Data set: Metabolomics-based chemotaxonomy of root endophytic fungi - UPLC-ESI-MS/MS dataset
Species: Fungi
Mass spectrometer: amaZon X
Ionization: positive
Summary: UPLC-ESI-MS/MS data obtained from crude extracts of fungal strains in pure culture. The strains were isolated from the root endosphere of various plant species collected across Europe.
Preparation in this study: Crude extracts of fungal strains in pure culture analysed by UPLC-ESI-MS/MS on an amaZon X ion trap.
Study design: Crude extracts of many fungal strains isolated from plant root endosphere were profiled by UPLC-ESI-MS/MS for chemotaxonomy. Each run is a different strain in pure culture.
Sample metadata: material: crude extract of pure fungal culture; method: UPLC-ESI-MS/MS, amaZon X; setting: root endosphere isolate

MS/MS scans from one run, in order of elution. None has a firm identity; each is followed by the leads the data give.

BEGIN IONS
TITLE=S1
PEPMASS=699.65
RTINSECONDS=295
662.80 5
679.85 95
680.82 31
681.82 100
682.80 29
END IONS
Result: Likely inorganic or metal-containing ion.

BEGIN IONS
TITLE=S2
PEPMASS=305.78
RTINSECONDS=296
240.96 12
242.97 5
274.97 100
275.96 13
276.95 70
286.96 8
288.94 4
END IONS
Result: Likely inorganic or metal-containing ion.
